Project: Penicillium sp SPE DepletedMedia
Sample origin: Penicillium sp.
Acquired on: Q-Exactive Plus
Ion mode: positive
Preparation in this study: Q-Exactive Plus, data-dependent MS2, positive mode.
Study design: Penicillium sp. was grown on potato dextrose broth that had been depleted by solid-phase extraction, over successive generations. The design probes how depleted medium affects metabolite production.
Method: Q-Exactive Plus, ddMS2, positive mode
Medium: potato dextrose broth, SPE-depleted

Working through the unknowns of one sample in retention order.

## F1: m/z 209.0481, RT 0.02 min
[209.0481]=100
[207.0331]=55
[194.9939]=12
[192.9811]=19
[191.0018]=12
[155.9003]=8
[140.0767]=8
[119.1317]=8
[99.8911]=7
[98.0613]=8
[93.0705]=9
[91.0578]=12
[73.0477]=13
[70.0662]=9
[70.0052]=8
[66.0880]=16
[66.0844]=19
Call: Likely siloxane background ion. A better scan would help confirm this. Estimated probability 0.93.

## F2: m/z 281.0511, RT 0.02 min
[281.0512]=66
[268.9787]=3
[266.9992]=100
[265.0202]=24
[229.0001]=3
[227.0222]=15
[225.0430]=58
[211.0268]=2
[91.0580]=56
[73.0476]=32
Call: Likely siloxane background ion. Estimated probability 0.95.

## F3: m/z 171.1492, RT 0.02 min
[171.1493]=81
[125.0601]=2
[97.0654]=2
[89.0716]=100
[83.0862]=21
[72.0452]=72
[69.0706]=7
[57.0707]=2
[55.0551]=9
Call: By mass alone: 89.0716 C3H9N2O+, 83.0862 C6H11+, 69.0706 C5H9+.

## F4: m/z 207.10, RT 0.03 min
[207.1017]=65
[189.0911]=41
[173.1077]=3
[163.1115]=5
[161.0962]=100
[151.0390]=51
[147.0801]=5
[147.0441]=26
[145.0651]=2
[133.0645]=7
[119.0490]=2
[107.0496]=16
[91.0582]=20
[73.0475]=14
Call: By mass alone: 161.0962 C11H13O+, 151.0390 C8H7O3+.

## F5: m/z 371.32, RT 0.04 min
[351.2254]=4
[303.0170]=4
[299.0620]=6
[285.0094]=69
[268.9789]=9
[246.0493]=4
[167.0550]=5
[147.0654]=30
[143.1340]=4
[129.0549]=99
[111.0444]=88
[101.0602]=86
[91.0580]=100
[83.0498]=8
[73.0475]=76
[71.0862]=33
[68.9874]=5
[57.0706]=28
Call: By mass alone: 147.0654 C6H11O4+, 129.0549 C6H9O3+, 111.0444 C6H7O2+, 101.0602 C5H9O2+, 83.0498 C5H7O+, 71.0862 C5H11+.

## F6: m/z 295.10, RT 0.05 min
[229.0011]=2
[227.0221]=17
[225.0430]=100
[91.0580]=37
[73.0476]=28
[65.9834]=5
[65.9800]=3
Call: Likely siloxane background ion. Estimated probability 0.95.

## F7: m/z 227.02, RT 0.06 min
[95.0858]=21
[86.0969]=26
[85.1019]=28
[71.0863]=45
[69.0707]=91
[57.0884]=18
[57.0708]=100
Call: No confident match or formula.

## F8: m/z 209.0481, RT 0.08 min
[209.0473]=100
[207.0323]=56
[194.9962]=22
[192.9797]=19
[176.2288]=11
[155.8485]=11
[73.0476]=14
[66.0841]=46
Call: Likely siloxane background ion. A better scan would help confirm this. Estimated probability 0.93.
